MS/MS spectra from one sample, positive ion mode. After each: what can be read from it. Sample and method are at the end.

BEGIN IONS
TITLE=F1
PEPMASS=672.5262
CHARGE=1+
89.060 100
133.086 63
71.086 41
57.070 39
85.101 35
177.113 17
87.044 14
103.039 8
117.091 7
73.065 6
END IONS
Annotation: Tentatively CCCCCCCCCCCCCCOCCOCCOCCOCCOCCOCCOCCOCCOCCOCCO or a related isomer (C34H70O11, [M+NH4]+). Likely class: Organooxygen compounds. RT 7.4 min.
Ranked candidates for C34H70O11 [M+NH4]+: 0.60 CCCCCCCCCCCCCCOCCOCCOCCOCCOCCOCCOCCOCCOCCOCCO | 0.40 other
Assigned peaks: 57.070 = C4H9+ | 71.086 = C5H11+ | 73.065 = C4H9O+ | 85.101 = C6H13+ | 87.044 = C4H7O2+ | 89.060 = C4H9O2+ | 103.039 = C4H7O3+ | 117.091 = C6H13O2+ | 133.086 = C6H13O3+ | 177.113 = C8H17O4+

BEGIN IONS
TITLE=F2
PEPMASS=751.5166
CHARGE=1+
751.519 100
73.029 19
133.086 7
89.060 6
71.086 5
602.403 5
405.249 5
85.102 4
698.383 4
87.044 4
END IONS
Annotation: Likely formula C37H76O13 ([M+Na]+, ion C37H76NaO13+). Another ion of the same compound would help confirm this. RT 7.3 min.
Assigned peaks: 71.086 = C5H11+ | 73.029 = C3H5O2+ | 85.102 = C6H13+ | 87.044 = C4H7O2+ | 89.060 = C4H9O2+ | 133.086 = C6H13O3+ | 405.249 = C20H37O8+ | 751.519 = C37H76NaO13+ precursor

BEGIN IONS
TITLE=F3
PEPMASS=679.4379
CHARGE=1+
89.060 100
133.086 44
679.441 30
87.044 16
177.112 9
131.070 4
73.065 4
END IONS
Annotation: Ion formula probably C33H68KO11+. Another ion of the same compound would help confirm this. RT 7.1 min.
Assigned peaks: 87.044 = C4H7O2+ | 89.060 = C4H9O2+ | 131.070 = C6H11O3+ | 133.086 = C6H13O3+ | 177.112 = C8H17O4+ | 679.441 = C33H68KO11+ precursor

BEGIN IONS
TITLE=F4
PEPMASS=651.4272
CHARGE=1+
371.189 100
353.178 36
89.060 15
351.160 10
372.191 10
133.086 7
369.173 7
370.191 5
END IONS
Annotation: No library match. No formula scored well. Small ions: 133.086 C6H13O3+, 89.060 C4H9O2+. Often a marker: 89.060 (polyethylene glycol unit); isomers are possible. RT 7.2 min.

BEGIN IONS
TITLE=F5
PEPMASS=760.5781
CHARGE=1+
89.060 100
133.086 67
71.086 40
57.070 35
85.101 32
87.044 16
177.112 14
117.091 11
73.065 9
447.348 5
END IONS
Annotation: Tentatively CCCCCCCCCCCCCCOCCOCCOCCOCCOCCOCCOCCOCCOCCOCCOCCOCCO or a related isomer (C38H78O13, [M+NH4]+). Likely class: Organooxygen compounds. RT 7.3 min.
Ranked candidates for C38H78O13 [M+NH4]+: 0.53 CCCCCCCCCCCCCCOCCOCCOCCOCCOCCOCCOCCOCCOCCOCCOCCOCCO | 0.47 other
Assigned peaks: 57.070 = C4H9+ | 71.086 = C5H11+ | 73.065 = C4H9O+ | 85.101 = C6H13+ | 87.044 = C4H7O2+ | 89.060 = C4H9O2+ | 117.091 = C6H13O2+ | 133.086 = C6H13O3+ | 177.112 = C8H17O4+

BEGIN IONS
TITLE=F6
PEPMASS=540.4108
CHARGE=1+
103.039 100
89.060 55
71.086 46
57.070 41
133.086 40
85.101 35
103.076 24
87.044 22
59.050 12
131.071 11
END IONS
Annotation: Tentatively CCCCCCCCCCCCCOCCOCCOCCOCCOCCOCCOCC(=O)O or a related isomer (C27H54O9, [M+NH4]+). Likely class: Carboxylic acids and derivatives. RT 7.1 min.
Ranked candidates for C27H54O9 [M+NH4]+: 0.68 CCCCCCCCCCCCCOCCOCCOCCOCCOCCOCCOCC(=O)O | 0.32 other
Assigned peaks: 57.070 = C4H9+ | 59.050 = C3H7O+ | 71.086 = C5H11+ | 85.101 = C6H13+ | 87.044 = C4H7O2+ | 89.060 = C4H9O2+ | 103.039 = C4H7O3+ | 103.076 = C5H11O2+ | 131.071 = C6H11O3+ | 133.086 = C6H13O3+

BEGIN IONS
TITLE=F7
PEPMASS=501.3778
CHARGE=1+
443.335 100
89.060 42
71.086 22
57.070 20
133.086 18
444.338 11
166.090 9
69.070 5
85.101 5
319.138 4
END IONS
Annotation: Ion formula probably C26H54NaO7+. Another ion of the same compound would help confirm this. RT 7.4 min.
Assigned peaks: 57.070 = C4H9+ | 69.070 = C5H9+ | 71.086 = C5H11+ | 85.101 = C6H13+ | 443.335 = C23H48NaO6+ (loss of C3H6O)

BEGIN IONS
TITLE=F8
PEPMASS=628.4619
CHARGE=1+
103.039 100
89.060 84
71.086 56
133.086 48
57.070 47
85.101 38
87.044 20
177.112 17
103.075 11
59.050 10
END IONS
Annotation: Tentatively CCCCCCCCCCCCCOCCOCCOCCOCCOCCOCCOCCOCCOCC(=O)O or a related isomer (C31H62O11, [M+NH4]+). Likely class: Carboxylic acids and derivatives. RT 7.2 min.
Ranked candidates for C31H62O11 [M+NH4]+: 0.58 CCCCCCCCCCCCCOCCOCCOCCOCCOCCOCCOCCOCCOCC(=O)O | 0.42 other
Assigned peaks: 57.070 = C4H9+ | 59.050 = C3H7O+ | 71.086 = C5H11+ | 85.101 = C6H13+ | 87.044 = C4H7O2+ | 89.060 = C4H9O2+ | 103.039 = C4H7O3+ | 103.075 = C5H11O2+ | 133.086 = C6H13O3+ | 177.112 = C8H17O4+

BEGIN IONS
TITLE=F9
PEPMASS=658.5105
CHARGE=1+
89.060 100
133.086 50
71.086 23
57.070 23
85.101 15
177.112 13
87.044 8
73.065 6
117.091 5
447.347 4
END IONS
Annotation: Tentatively C13-Alcohol-10-ethoxylate, CCCCCCCCCCCCCOCCOCCOCCOCCOCCOCCOCCOCCOCCOCCO or a related isomer (C33H68O11, [M+NH4]+). Likely class: Organooxygen compounds. RT 7.4 min.
Ranked candidates for C33H68O11 [M+NH4]+: 0.38 C13-Alcohol-10-ethoxylate, CCCCCCCCCCCCCOCCOCCOCCOCCOCCOCCOCCOCCOCCOCCO | 0.04 CC(C)CCCCCCCCCCOCCOCCOCCOCCOCCOCCOCCOCCOCCOCCO | 0.58 other
Assigned peaks: 57.070 = C4H9+ | 71.086 = C5H11+ | 73.065 = C4H9O+ | 85.101 = C6H13+ | 87.044 = C4H7O2+ | 89.060 = C4H9O2+ | 117.091 = C6H13O2+ | 133.086 = C6H13O3+ | 177.112 = C8H17O4+

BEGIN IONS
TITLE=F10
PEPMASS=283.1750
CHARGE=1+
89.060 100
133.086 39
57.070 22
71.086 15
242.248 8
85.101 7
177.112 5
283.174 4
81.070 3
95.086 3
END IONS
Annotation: Likely Hexaethylene glycol, OCCOCCOCCOCCOCCOCCO (C12H26O7, [M+H]+). Likely class: Organooxygen compounds. RT 7.2 min.
Ranked candidates for C12H26O7 [M+H]+: 0.85 Hexaethylene glycol, OCCOCCOCCOCCOCCOCCO | 0.15 other
Assigned peaks: 57.070 = C4H9+ | 71.086 = C5H11+ | 85.101 = C6H13+ (loss of C6H14O7) | 89.060 = C4H9O2+ (*CCOCCO) | 133.086 = C6H13O3+ (*CCOCCOCCO) | 177.112 = C8H17O4+ (*CCOCCOCCOCCO) | 283.174 = C12H27O7+ precursor

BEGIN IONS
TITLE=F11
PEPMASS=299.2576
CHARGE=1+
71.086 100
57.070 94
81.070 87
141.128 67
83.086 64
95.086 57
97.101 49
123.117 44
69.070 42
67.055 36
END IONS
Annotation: Likely formula C18H34O3 ([M+H]+, ion C18H35O3+). Likely class: Fatty Acyls. RT 7.2 min.
Ranked candidates for C18H34O3 [M+H]+: 0.30 9-Oxooctadecanoic acid, CCCCCCCCCC(=O)CCCCCCCC(=O)O | 0.05 10-Oxooctadecanoic acid, CCCCCCCCC(=O)CCCCCCCCC(=O)O | 0.04 FA 18:1+1O, CCCCCCCCC1OC1CCCCCCCC(=O)O | 0.61 other
Assigned peaks: 57.070 = C4H9+ | 67.055 = C5H7+ | 69.070 = C5H9+ | 71.086 = C5H11+ | 81.070 = C6H9+ | 83.086 = C6H11+ | 95.086 = C7H11+ | 97.101 = C7H13+ | 123.117 = C9H15+ (loss of C9H20O3) | 141.128 = C9H17O+ (loss of C9H18O2)

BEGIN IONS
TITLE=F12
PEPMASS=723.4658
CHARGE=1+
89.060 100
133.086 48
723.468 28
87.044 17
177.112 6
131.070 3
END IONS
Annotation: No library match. Formula candidates: C38H68NaO11+ (91% of fragment height); C40H67O11+ (91% of fragment height). Small ions: 133.086 C6H13O3+, 89.060 C4H9O2+, 87.044 C4H7O2+. Often a marker: 133.086 (polyethylene glycol unit), 89.060 (polyethylene glycol unit); isomers are possible. RT 7.1 min.

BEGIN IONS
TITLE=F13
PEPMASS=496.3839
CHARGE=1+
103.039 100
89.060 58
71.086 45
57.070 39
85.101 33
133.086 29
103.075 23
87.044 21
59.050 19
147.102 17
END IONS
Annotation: Tentatively CCCCCCCCCCCCCOCCOCCOCCOCCOCCOCC(=O)O or a related isomer (C25H50O8, [M+NH4]+). Likely class: Carboxylic acids and derivatives. RT 7.3 min.
Ranked candidates for C25H50O8 [M+NH4]+: 0.60 CCCCCCCCCCCCCOCCOCCOCCOCCOCCOCC(=O)O | 0.40 other
Assigned peaks: 57.070 = C4H9+ | 59.050 = C3H7O+ | 71.086 = C5H11+ | 85.101 = C6H13+ | 87.044 = C4H7O2+ | 89.060 = C4H9O2+ | 103.039 = C4H7O3+ | 103.075 = C5H11O2+ | 133.086 = C6H13O3+ | 147.102 = C7H15O3+

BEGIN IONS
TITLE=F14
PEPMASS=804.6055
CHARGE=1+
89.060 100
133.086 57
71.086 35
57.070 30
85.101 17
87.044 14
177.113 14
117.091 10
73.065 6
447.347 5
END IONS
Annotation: Tentatively CCCCCCCCCCCCCCOCCOCCOCCOCCOCCOCCOCCOCCOCCOCCOCCOCCOCCO or a related isomer (C40H82O14, [M+NH4]+). Likely class: Organooxygen compounds. RT 7.4 min.
Ranked candidates for C40H82O14 [M+NH4]+: 0.52 CCCCCCCCCCCCCCOCCOCCOCCOCCOCCOCCOCCOCCOCCOCCOCCOCCOCCO | 0.48 other
Assigned peaks: 57.070 = C4H9+ | 71.086 = C5H11+ | 73.065 = C4H9O+ | 85.101 = C6H13+ | 87.044 = C4H7O2+ | 89.060 = C4H9O2+ | 117.091 = C6H13O2+ | 133.086 = C6H13O3+ | 177.113 = C8H17O4+

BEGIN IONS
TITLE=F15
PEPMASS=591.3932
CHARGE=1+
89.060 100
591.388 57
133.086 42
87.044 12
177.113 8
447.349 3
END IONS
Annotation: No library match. Formula candidates: C31H59O8S+ (89% of fragment height). The first would be C31H58O8S as [M+H]+. Small ions: 133.086 C6H13O3+, 89.060 C4H9O2+, 87.044 C4H7O2+. Often a marker: 133.086 (polyethylene glycol unit), 89.060 (polyethylene glycol unit); isomers are possible. RT 7.2 min.

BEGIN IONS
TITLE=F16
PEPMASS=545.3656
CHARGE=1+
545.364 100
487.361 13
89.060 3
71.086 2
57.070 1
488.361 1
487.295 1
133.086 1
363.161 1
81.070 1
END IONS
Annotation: Likely CCCCCCCCCCCCCOCCOCCOCCOCCOCCOCCOCC(=O)O or a close isomer (C27H54O9, [M+Na]+). Likely class: Carboxylic acids and derivatives. RT 7.2 min.
Ranked candidates for C27H54O9 [M+Na]+: 0.70 CCCCCCCCCCCCCOCCOCCOCCOCCOCCOCCOCC(=O)O | 0.30 other
Assigned peaks: 57.070 = C4H9+ | 71.086 = C5H11+ | 81.070 = C6H9+ | 89.060 = C4H9O2+ | 133.086 = C6H13O3+ | 487.361 = C25H52NaO7+ (loss of C2H2O2) | 545.364 = C27H54NaO9+ precursor

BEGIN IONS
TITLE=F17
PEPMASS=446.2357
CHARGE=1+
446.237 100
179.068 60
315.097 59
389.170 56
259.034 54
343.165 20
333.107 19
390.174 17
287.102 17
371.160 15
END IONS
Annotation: Ion formula probably C20H39NaO7P+. What was isolated is the M+1 isotope of that ion. RT 7.3 min.

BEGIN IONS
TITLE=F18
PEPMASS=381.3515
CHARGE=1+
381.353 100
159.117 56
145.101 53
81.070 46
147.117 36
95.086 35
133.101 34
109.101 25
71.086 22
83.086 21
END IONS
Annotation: Likely formula C28H48O2 ([M+H-2H2O]+, ion C28H45+). Likely class: Steroids and steroid derivatives. RT 7.4 min.
Assigned peaks: 71.086 = C5H11+ | 81.070 = C6H9+ | 83.086 = C6H11+ | 95.086 = C7H11+ | 109.101 = C8H13+ | 133.101 = C10H13+ | 145.101 = C11H13+ | 147.117 = C11H15+ | 159.117 = C12H15+ | 381.353 = C28H45+ precursor

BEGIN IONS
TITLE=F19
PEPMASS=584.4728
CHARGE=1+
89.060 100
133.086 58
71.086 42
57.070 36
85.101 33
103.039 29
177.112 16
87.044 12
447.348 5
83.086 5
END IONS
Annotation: Tentatively CCCCCCCCCCCCCCOCCOCCOCCOCCOCCOCCOCCOCCO or a related isomer (C30H62O9, [M+NH4]+). Likely class: Organooxygen compounds. RT 7.3 min.
Ranked candidates for C30H62O9 [M+NH4]+: 0.51 CCCCCCCCCCCCCCOCCOCCOCCOCCOCCOCCOCCOCCO | 0.49 other
Assigned peaks: 57.070 = C4H9+ | 71.086 = C5H11+ | 83.086 = C6H11+ | 85.101 = C6H13+ | 87.044 = C4H7O2+ | 89.060 = C4H9O2+ | 103.039 = C4H7O3+ | 133.086 = C6H13O3+ | 177.112 = C8H17O4+

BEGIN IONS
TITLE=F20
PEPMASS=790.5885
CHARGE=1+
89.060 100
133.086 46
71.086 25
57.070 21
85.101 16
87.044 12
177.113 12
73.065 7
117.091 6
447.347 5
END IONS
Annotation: Likely formula C39H80O14 ([M+NH4]+, ion C39H84NO14+). Likely class: Organooxygen compounds. RT 7.4 min.
Ranked candidates for C39H80O14 [M+NH4]+: 0.26 CCCCCCCCCCCCCOCCOCCOCCOCCOCCOCCOCCOCCOCCOCCOCCOCCOCCO | 0.05 CC(C)CCCCCCCCCCOCCOCCOCCOCCOCCOCCOCCOCCOCCOCCOCCOCCOCCO | 0.69 other
Assigned peaks: 57.070 = C4H9+ | 71.086 = C5H11+ | 73.065 = C4H9O+ | 85.101 = C6H13+ | 87.044 = C4H7O2+ | 89.060 = C4H9O2+ | 117.091 = C6H13O2+ | 133.086 = C6H13O3+ | 177.113 = C8H17O4+

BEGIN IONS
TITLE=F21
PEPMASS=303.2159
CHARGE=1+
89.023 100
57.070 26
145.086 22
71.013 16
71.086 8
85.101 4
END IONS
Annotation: [M+H]+ of C16H30O5; best candidate, uncertain: dibutyl 2-butoxybutanedioate, CCCCOC(=O)CC(OCCCC)C(=O)OCCCC. RT 7.3 min.
Ranked candidates for C16H30O5 [M+H]+: 0.60 dibutyl 2-butoxybutanedioate, CCCCOC(=O)CC(OCCCC)C(=O)OCCCC | 0.09 bis(2-methylpropyl) 2-(2-methylpropoxy)butanedioate, CC(C)COC(=O)CC(OCC(C)C)C(=O)OCC(C)C | 0.31 other
Assigned peaks: 57.070 = C4H9+ | 71.013 = C3H3O2+ | 71.086 = C5H11+ | 85.101 = C6H13+ | 89.023 = C3H5O3+ | 145.086 = C7H13O3+ (loss of C9H18O2)

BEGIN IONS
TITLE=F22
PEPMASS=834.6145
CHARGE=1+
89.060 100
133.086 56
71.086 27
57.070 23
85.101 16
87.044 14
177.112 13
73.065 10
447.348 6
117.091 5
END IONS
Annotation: Likely formula C41H84O15 ([M+NH4]+, ion C41H88NO15+). Likely class: Organooxygen compounds. RT 7.3 min.
Ranked candidates for C41H84O15 [M+NH4]+: 0.28 CCCCCCCCCCCCCOCCOCCOCCOCCOCCOCCOCCOCCOCCOCCOCCOCCOCCOCCO | 0.06 CC(C)CCCCCCCCCCOCCOCCOCCOCCOCCOCCOCCOCCOCCOCCOCCOCCOCCOCCO | 0.66 other
Assigned peaks: 57.070 = C4H9+ | 71.086 = C5H11+ | 73.065 = C4H9O+ | 85.101 = C6H13+ | 87.044 = C4H7O2+ | 89.060 = C4H9O2+ | 117.091 = C6H13O2+ | 133.086 = C6H13O3+ | 177.112 = C8H17O4+ | 447.348 = C28H47O4+

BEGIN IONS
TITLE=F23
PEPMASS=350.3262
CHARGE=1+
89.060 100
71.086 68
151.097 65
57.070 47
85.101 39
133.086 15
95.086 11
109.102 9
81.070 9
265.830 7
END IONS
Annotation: Tentatively 2-[2-(2-tridecoxyethoxy)ethoxy]ethanol, CCCCCCCCCCCCCOCCOCCOCCO or a related isomer (C19H40O4, [M+NH4]+). Likely class: Organooxygen compounds. RT 7.4 min.
Ranked candidates for C19H40O4 [M+NH4]+: 0.57 2-[2-(2-tridecoxyethoxy)ethoxy]ethanol, CCCCCCCCCCCCCOCCOCCOCCO | 0.07 2-[2-[2-(11-methyldodecoxy)ethoxy]ethoxy]ethanol, CC(C)CCCCCCCCCCOCCOCCOCCO | 0.36 other
Assigned peaks: 57.070 = C4H9+ | 71.086 = C5H11+ | 81.070 = C6H9+ | 85.101 = C6H13+ | 95.086 = C7H11+ | 109.102 = C8H13+ | 151.097 = C6H15O4+ (loss of C13H29N)

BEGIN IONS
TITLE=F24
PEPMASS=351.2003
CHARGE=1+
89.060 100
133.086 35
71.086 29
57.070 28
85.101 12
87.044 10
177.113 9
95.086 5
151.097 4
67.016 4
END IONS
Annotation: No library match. Formula candidates: C16H31O8+ (74% of fragment height). Small ions: 133.086 C6H13O3+, 89.060 C4H9O2+, 87.044 C4H7O2+, 85.101 C6H13+, 71.086 C5H11+, 57.070 C4H9+. Often a marker: 133.086 (polyethylene glycol unit), 89.060 (polyethylene glycol unit); isomers are possible. RT 7.2 min.

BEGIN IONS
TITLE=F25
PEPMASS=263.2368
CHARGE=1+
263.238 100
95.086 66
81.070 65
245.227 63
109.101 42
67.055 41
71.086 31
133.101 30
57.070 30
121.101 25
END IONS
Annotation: Composition C18H31O+; not identified further. Likely class: Fatty Acyls. RT 7.2 min.
Assigned peaks: 57.070 = C4H9+ | 67.055 = C5H7+ (loss of C13H24O) | 71.086 = C5H11+ (loss of C13H20O) | 81.070 = C6H9+ (loss of C12H22O) | 95.086 = C7H11+ (loss of C11H20O) | 109.101 = C8H13+ (loss of C10H18O) | 121.101 = C9H13+ (loss of C9H18O) | 133.101 = C10H13+ (loss of C8H18O) | 245.227 = C18H29+ (loss of H2O) | 263.238 = C18H31O+ precursor

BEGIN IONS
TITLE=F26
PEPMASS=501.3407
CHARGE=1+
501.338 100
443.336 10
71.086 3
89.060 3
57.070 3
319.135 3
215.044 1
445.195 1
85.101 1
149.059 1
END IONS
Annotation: Tentatively CCCCCCCCCCCCCOCCOCCOCCOCCOCCOCC(=O)O or a related isomer (C25H50O8, [M+Na]+). Likely class: Carboxylic acids and derivatives. RT 7.2 min.
Ranked candidates for C25H50O8 [M+Na]+: 0.67 CCCCCCCCCCCCCOCCOCCOCCOCCOCCOCC(=O)O | 0.33 other
Assigned peaks: 57.070 = C4H9+ | 71.086 = C5H11+ | 85.101 = C6H13+ | 89.060 = C4H9O2+ | 149.059 = C9H9O2+ | 443.336 = C23H48NaO6+ (loss of C2H2O2) | 501.338 = C25H50NaO8+ precursor

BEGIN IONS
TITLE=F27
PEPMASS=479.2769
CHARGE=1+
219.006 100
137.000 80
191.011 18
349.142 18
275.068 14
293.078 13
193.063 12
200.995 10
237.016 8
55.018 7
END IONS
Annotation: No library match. Formula candidates: C23H44O8P+ (89% of fragment height); C28H40NaO5+ (89% of fragment height). The first would be C23H43O8P as [M+H]+. Under C23H44O8P+: fragment formulas: 349.142 C15H26O7P+, 293.078 C11H18O7P+, 237.016 C7H10O7P+, 219.006 C7H8O6P+, 200.995 C7H6O5P+, 193.063 C7H14O4P+, 191.011 C6H8O5P+, 137.000 C3H6O4P+, 55.018 C3H3O+. RT 7.2 min.

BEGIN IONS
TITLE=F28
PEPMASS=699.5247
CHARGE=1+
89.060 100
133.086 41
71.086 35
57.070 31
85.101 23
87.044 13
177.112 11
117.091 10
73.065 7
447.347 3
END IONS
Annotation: Tentatively CCCCCCCCCCCCCCOCCOCCOCCOCCOCCOCCOCCOCCOCCOCCOCCO or a related isomer (C36H74O12, [M+H]+). Likely class: Organooxygen compounds. RT 7.4 min.
Ranked candidates for C36H74O12 [M+H]+: 0.54 CCCCCCCCCCCCCCOCCOCCOCCOCCOCCOCCOCCOCCOCCOCCOCCO | 0.04 CCCCCCCCCCCCOCCCCOCCOCCOCCOCCOCCOCCOCCOCCOCCOCCO | 0.42 other
Assigned peaks: 57.070 = C4H9+ | 71.086 = C5H11+ | 73.065 = C4H9O+ | 85.101 = C6H13+ | 87.044 = C4H7O2+ | 89.060 = C4H9O2+ | 117.091 = C6H13O2+ | 133.086 = C6H13O3+ | 177.112 = C8H17O4+

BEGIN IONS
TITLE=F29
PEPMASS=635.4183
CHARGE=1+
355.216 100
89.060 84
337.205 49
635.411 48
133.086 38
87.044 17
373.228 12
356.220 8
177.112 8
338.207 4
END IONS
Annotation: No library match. No formula scored well. Small ions: 133.086 C6H13O3+, 89.060 C4H9O2+, 87.044 C4H7O2+. Often a marker: 133.086 (polyethylene glycol unit), 89.060 (polyethylene glycol unit); isomers are possible. RT 7.2 min.

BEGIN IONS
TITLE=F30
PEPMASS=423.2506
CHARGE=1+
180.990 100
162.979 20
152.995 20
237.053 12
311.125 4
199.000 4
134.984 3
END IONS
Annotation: [M+H]+ of C20H39O7P; best candidate, uncertain: dibutyl 2-dibutoxyphosphorylbutanedioate, CCCCOC(=O)CC(C(=O)OCCCC)P(=O)(OCCCC)OCCCC. Likely class: Organic phosphonic acids and derivatives. RT 7.3 min.
Ranked candidates for C20H39O7P [M+H]+: 0.63 dibutyl 2-dibutoxyphosphorylbutanedioate, CCCCOC(=O)CC(C(=O)OCCCC)P(=O)(OCCCC)OCCCC | 0.37 other
Assigned peaks: 152.995 = C3H6O5P+ | 162.979 = C4H4O5P+ | 180.990 = C4H6O6P+ | 237.053 = C8H14O6P+ (loss of C12H26O)

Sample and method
Organism or sample type: Homo sapiens
Mass spectrometer: Q Exactive
Preparation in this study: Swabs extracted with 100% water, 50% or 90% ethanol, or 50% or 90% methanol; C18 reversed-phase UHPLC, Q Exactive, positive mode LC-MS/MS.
This injection: method: C18 RP-UHPLC Q Exactive positive; extract: 50% ethanol; material: feces; swab type: S2
Study: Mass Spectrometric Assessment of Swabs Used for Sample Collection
